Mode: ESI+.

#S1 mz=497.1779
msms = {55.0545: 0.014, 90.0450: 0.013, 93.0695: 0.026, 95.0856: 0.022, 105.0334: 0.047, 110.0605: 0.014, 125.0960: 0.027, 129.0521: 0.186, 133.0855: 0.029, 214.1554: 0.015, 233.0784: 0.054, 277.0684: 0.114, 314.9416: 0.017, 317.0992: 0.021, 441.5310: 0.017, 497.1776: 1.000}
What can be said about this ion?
C25H30NaO9+; most likely C25H30O9 as [M+Na]+. No structure assigned. Retention time: 4.5 min.
Peak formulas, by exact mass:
  55.0545 C4H7+
  93.0695 C7H9+
  95.0856 C7H11+
  105.0334 C7H5O+
  125.0960 C8H13O+
  129.0521 C4H10NaO3+
  133.0855 C6H13O3+
  233.0784 C11H14NaO4+
  277.0684 C12H14NaO6+
  317.0992 C15H18NaO6+
  497.1776 C25H30NaO9+ (precursor)

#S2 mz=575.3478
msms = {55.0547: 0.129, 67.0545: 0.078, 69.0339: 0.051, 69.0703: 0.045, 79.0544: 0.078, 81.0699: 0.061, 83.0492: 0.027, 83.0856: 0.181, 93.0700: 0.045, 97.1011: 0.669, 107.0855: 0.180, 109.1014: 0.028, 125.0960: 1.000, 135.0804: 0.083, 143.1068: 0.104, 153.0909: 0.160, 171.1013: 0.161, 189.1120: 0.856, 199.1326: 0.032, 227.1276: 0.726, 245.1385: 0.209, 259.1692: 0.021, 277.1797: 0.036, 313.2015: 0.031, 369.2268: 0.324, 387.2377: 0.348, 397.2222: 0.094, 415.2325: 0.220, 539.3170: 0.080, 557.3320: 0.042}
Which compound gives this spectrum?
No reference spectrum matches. Formula: undetermined. Low-mass fragments fit 171.1013 C9H15O3+, 153.0909 C9H13O2+, 143.1068 C8H15O2+, 135.0804 C9H11O+, 125.0960 C8H13O+, 107.0855 C8H11+, 97.1011 C7H13+, 83.0856 C6H11+, 81.0699 C6H9+, 79.0544 C6H7+, 69.0339 C4H5O+, 67.0545 C5H7+. Retention time: 4.6 min.

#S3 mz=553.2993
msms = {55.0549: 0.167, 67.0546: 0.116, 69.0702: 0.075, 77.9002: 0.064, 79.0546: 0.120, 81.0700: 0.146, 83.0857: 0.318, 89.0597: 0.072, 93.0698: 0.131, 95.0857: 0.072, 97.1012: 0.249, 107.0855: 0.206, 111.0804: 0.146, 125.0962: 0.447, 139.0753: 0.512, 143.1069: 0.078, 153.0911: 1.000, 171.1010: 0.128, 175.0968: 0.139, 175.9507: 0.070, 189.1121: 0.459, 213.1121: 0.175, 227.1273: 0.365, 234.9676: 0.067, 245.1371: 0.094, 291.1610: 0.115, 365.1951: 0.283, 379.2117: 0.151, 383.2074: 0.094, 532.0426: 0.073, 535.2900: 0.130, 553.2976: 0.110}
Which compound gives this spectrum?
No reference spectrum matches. Tentative formulas, best first: C29H45O10+ 0.84. Under C29H45O10+: fragments: 535.2900 C29H43O9+, 383.2074 C20H31O7+, 379.2117 C21H31O6+, 365.1951 C20H29O6+, 227.1273 C12H19O4+, 213.1121 C11H17O4+, 189.1121 C9H17O4+, 175.0968 C8H15O4+, 171.1010 C9H15O3+, 153.0911 C9H13O2+, 143.1069 C8H15O2+, 139.0753 C8H11O2+, 125.0962 C8H13O+, 111.0804 C7H11O+, 107.0855 C8H11+, 97.1012 C7H13+, 95.0857 C7H11+, 93.0698 C7H9+, 89.0597 C4H9O2+, 83.0857 C6H11+, 81.0700 C6H9+, 79.0546 C6H7+, 69.0702 C5H9+, 67.0546 C5H7+, 55.0549 C4H7+. Neutral losses: H2O to 535.2900. Retention time: 4.6 min.

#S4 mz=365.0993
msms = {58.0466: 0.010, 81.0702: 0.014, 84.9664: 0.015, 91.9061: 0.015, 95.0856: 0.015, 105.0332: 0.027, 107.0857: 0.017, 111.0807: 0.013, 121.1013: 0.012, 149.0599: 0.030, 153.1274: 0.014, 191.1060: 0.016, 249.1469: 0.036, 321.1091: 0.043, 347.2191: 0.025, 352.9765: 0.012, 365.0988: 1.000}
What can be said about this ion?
Best ion formula, uncertain: C19H18NaO6+. Retention time: 4.6 min.
Peak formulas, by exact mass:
  81.0702 C6H9+
  95.0856 C7H11+
  105.0332 C7H5O+
  107.0857 C8H11+
  111.0807 C7H11O+
  121.1013 C9H13+
  149.0599 C9H9O2+
  191.1060 C12H15O2+
  321.1091 C18H18NaO4+ (loss of CO2)
  365.0988 C19H18NaO6+ (precursor)

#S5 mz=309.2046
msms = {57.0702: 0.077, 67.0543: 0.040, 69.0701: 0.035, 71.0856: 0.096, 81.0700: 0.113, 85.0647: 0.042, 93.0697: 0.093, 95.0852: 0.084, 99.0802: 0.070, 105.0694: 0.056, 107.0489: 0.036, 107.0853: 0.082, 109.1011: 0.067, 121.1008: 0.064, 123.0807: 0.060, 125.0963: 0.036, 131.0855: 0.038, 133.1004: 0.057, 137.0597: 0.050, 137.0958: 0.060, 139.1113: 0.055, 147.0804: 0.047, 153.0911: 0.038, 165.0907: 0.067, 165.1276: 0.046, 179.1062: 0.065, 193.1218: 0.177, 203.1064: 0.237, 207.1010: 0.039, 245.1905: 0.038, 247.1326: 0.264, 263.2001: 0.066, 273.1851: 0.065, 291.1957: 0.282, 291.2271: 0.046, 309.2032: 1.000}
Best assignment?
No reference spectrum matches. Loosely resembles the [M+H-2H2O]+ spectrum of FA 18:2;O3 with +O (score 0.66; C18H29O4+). Formula: undetermined. Neutral losses: CH2O2 to 263.2001. Low-mass fragments fit 165.1276 C11H17O+, 153.0911 C9H13O2+, 139.1113 C9H15O+, 137.0958 C9H13O+, 137.0597 C8H9O2+, 131.0855 C10H11+, 125.0963 C8H13O+, 123.0807 C8H11O+, 121.1008 C9H13+, 109.1011 C8H13+, 107.0853 C8H11+, 107.0489 C7H7O+, 99.0802 C6H11O+, 95.0852 C7H11+, 93.0697 C7H9+, 85.0647 C5H9O+, 81.0700 C6H9+, 71.0856 C5H11+, 69.0701 C5H9+, 67.0543 C5H7+, 57.0702 C4H9+. Retention time: 4.5 min.

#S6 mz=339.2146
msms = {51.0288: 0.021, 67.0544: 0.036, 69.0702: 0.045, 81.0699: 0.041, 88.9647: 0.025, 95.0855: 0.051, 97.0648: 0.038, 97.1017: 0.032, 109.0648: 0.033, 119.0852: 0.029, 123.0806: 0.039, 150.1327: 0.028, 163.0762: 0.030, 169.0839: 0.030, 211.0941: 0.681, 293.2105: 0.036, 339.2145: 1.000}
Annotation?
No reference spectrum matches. Formula: undetermined. Low-mass fragments fit 123.0806 C8H11O+, 97.0648 C6H9O+, 95.0855 C7H11+, 81.0699 C6H9+, 69.0702 C5H9+, 67.0544 C5H7+. Retention time: 4.5 min.

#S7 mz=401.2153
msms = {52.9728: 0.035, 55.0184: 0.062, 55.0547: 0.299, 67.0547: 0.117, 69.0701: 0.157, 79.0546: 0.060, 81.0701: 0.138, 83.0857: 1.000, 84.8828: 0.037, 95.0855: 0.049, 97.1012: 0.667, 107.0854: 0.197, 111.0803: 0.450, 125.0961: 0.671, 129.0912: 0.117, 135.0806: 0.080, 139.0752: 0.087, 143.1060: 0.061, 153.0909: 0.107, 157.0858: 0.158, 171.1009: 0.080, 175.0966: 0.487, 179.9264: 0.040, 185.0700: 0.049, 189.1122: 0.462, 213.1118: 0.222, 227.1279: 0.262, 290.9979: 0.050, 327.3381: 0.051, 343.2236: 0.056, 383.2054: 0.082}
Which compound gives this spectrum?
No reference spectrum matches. Tentative formulas, best first: C19H30N4NaO4+ 0.14. Low-mass fragments fit 157.0858 C8H13O3+, 153.0909 C9H13O2+, 135.0806 C9H11O+, 129.0912 C7H13O2+, 125.0961 C8H13O+, 111.0803 C7H11O+, 107.0854 C8H11+, 97.1012 C7H13+, 83.0857 C6H11+, 81.0701 C6H9+, 79.0546 C6H7+, 69.0701 C5H9+, 67.0547 C5H7+. Retention time: 4.6 min.

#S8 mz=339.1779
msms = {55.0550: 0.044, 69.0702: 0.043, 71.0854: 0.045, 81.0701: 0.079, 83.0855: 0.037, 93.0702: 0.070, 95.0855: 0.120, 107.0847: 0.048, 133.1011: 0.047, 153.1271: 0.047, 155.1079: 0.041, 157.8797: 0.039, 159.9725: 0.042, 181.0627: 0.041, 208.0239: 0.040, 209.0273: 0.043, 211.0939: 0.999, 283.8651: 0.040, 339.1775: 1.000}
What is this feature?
Best ion formula, uncertain: C16H28NaO6+. Retention time: 4.5 min.
Peak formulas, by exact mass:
  55.0550 C4H7+
  69.0702 C5H9+
  71.0854 C5H11+
  81.0701 C6H9+
  93.0702 C7H9+
  95.0855 C7H11+
  107.0847 C8H11+
  133.1011 C10H13+
  153.1271 C10H17O+
  211.0939 C9H16NaO4+
  339.1775 C16H28NaO6+ (precursor)

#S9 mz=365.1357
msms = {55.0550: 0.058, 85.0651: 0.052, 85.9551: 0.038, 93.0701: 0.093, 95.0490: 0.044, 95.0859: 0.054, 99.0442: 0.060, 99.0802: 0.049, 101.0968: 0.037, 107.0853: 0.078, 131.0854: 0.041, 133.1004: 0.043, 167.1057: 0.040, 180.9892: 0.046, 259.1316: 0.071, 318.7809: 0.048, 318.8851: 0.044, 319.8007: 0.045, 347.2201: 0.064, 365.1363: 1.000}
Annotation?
Best ion formula, uncertain: C20H22NaO5+. This scan alone may not settle the call. Retention time: 4.5 min.
Peak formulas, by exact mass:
  55.0550 C4H7+
  85.0651 C5H9O+
  93.0701 C7H9+
  95.0490 C6H7O+
  95.0859 C7H11+
  99.0442 C5H7O2+
  99.0802 C6H11O+
  101.0968 C6H13O+
  107.0853 C8H11+
  131.0854 C10H11+
  133.1004 C10H13+
  167.1057 C10H15O2+
  365.1363 C20H22NaO5+ (precursor)

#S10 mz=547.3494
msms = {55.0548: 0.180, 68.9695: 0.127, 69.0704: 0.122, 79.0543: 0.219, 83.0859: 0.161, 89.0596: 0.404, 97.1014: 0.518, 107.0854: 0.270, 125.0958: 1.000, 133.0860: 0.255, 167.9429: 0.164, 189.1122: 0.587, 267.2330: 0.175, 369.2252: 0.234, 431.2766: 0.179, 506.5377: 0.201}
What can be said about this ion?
Best ion formula, uncertain: C28H51O10+. Retention time: 4.6 min.
Peak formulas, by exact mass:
  55.0548 C4H7+
  69.0704 C5H9+
  79.0543 C6H7+
  83.0859 C6H11+
  89.0596 C4H9O2+
  97.1014 C7H13+
  107.0854 C8H11+
  125.0958 C8H13O+
  133.0860 C6H13O3+
  189.1122 C9H17O4+

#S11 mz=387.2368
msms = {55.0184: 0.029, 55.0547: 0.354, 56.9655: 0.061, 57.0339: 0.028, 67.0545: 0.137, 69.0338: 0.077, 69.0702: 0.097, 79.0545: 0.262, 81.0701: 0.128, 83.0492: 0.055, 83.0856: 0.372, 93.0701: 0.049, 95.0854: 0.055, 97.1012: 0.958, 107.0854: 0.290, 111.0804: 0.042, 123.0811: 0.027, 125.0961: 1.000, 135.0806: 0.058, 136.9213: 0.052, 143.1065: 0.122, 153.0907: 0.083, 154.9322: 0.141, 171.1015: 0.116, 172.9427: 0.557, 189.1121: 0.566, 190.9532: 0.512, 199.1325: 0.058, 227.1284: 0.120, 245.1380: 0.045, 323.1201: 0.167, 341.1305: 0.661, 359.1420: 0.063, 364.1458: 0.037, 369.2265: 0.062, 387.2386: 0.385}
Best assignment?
Ion formula C20H35O7+; adduct and structure open. This scan alone may not settle the call. Retention time: 4.6 min.
Peak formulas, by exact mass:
  55.0547 C4H7+
  67.0545 C5H7+
  69.0338 C4H5O+
  69.0702 C5H9+
  79.0545 C6H7+
  81.0701 C6H9+
  83.0492 C5H7O+
  83.0856 C6H11+
  93.0701 C7H9+
  95.0854 C7H11+
  97.1012 C7H13+
  107.0854 C8H11+
  111.0804 C7H11O+
  125.0961 C8H13O+
  135.0806 C9H11O+
  143.1065 C8H15O2+
  153.0907 C9H13O2+
  171.1015 C9H15O3+
  189.1121 C9H17O4+
  199.1325 C11H19O3+
  227.1284 C12H19O4+
  245.1380 C12H21O5+
  369.2265 C20H33O6+ (loss of H2O)
  387.2386 C20H35O7+ (precursor)

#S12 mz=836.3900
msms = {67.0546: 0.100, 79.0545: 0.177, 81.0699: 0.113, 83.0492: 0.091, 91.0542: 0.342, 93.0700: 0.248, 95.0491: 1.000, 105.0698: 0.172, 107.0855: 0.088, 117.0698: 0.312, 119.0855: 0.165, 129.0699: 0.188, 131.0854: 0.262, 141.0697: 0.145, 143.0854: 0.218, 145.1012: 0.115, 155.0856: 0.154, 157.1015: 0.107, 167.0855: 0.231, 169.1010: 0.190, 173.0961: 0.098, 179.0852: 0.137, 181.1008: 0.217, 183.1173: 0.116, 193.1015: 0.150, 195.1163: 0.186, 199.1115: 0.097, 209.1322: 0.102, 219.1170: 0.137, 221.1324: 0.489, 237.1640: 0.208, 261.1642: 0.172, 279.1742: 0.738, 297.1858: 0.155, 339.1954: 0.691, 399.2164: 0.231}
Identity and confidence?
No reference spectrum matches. Formula: undetermined. Low-mass fragments fit 169.1010 C13H13+, 157.1015 C12H13+, 155.0856 C12H11+, 145.1012 C11H13+, 143.0854 C11H11+, 141.0697 C11H9+, 131.0854 C10H11+, 129.0699 C10H9+, 119.0855 C9H11+, 117.0698 C9H9+, 107.0855 C8H11+, 105.0698 C8H9+, 95.0491 C6H7O+, 93.0700 C7H9+, 91.0542 C7H7+, 83.0492 C5H7O+, 81.0699 C6H9+, 79.0545 C6H7+, 67.0546 C5H7+. Often a marker: 91.0542 (benzyl or tropylium); isomers are possible. Retention time: 4.6 min.

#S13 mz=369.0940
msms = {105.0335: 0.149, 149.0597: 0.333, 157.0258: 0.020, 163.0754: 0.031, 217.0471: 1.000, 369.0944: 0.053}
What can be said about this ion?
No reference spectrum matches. Tentative formulas, best first: C18H18NaO7+ 0.72. The first would be C18H18O7 as [M+Na]+. Under C18H18NaO7+: fragments: 217.0471 C10H10NaO4+, 149.0597 C9H9O2+, 105.0335 C7H5O+. Retention time: 4.6 min.

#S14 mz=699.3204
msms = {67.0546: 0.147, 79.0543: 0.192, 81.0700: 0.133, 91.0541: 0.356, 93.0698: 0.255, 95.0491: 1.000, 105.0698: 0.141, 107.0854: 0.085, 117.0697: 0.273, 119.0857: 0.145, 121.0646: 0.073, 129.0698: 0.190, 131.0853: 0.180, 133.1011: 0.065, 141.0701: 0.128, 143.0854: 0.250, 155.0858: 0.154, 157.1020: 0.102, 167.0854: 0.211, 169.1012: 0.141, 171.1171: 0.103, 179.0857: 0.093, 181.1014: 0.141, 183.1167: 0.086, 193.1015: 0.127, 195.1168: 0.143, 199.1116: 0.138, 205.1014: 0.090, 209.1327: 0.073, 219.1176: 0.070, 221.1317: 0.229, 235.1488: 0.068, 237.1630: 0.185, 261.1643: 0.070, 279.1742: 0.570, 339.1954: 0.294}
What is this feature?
Best ion formula, uncertain: C34H51O15+. Retention time: 4.6 min.
Peak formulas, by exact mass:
  67.0546 C5H7+
  79.0543 C6H7+
  81.0700 C6H9+
  91.0541 C7H7+
  93.0698 C7H9+
  95.0491 C6H7O+
  105.0698 C8H9+
  107.0854 C8H11+
  117.0697 C9H9+
  119.0857 C9H11+
  121.0646 C8H9O+
  129.0698 C10H9+
  131.0853 C10H11+
  133.1011 C10H13+
  141.0701 C11H9+
  143.0854 C11H11+
  155.0858 C12H11+
  157.1020 C12H13+
  167.0854 C13H11+
  169.1012 C13H13+
  171.1171 C13H15+
  179.0857 C14H11+
  181.1014 C14H13+
  183.1167 C14H15+
  193.1015 C15H13+
  195.1168 C15H15+
  199.1116 C14H15O+
  205.1014 C16H13+
  209.1327 C16H17+
  219.1176 C17H15+
  221.1317 C17H17+
  235.1488 C18H19+
  237.1630 C18H21+
  261.1643 C20H21+
  279.1742 C20H23O+
  339.1954 C22H27O3+

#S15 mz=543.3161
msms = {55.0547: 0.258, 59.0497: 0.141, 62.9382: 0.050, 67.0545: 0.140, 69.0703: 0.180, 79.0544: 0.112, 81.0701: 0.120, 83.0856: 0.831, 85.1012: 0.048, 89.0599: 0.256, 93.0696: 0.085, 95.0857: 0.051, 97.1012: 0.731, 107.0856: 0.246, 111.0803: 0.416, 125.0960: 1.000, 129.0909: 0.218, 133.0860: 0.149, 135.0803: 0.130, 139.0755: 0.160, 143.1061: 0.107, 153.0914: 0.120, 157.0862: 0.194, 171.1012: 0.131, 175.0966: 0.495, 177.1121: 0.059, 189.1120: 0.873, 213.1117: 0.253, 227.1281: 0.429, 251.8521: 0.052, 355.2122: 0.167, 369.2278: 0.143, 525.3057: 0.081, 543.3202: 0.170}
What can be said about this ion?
Best ion formula, uncertain: C28H47O10+. This scan alone may not settle the call. Retention time: 4.5 min.
Peak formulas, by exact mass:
  55.0547 C4H7+
  59.0497 C3H7O+
  67.0545 C5H7+
  69.0703 C5H9+
  79.0544 C6H7+
  81.0701 C6H9+
  83.0856 C6H11+
  85.1012 C6H13+
  89.0599 C4H9O2+
  93.0696 C7H9+
  95.0857 C7H11+
  97.1012 C7H13+
  107.0856 C8H11+
  111.0803 C7H11O+
  125.0960 C8H13O+
  129.0909 C7H13O2+
  133.0860 C6H13O3+
  135.0803 C9H11O+
  139.0755 C8H11O2+
  143.1061 C8H15O2+
  153.0914 C9H13O2+
  157.0862 C8H13O3+
  171.1012 C9H15O3+
  175.0966 C8H15O4+
  177.1121 C8H17O4+
  189.1120 C9H17O4+
  213.1117 C11H17O4+
  227.1281 C12H19O4+
  355.2122 C19H31O6+
  369.2278 C20H33O6+
  525.3057 C28H45O9+ (loss of H2O)
  543.3202 C28H47O10+ (precursor)

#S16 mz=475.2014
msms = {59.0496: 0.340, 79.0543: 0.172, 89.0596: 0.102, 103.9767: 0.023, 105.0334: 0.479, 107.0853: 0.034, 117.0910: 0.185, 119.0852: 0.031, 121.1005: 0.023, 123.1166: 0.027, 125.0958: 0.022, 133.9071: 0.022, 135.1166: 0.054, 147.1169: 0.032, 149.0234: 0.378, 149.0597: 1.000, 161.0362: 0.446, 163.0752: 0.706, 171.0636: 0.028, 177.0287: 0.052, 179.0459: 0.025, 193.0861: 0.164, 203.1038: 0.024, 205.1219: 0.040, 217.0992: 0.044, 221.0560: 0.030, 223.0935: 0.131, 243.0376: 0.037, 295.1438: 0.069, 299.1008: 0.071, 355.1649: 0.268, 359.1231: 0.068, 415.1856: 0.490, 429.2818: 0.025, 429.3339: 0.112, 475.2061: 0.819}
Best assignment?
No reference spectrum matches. Formula: undetermined. Low-mass fragments fit 135.1166 C10H15+, 117.0910 C6H13O2+, 89.0596 C4H9O2+, 79.0543 C6H7+, 59.0496 C3H7O+. Retention time: 4.6 min.

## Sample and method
Organism or sample type: Homo sapiens
Mass spectrometer: Q Exactive
Sample: material: nasal cavity swab; treatment: bacteriophage therapy with antibiotics; method: C18 reverse phase, positive ESI, Q Exactive; clinical group: Staphylococcus aureus device infection; time: day 11; extract: ethanol-water (1:1)
Study: Bacteriophage
Accession: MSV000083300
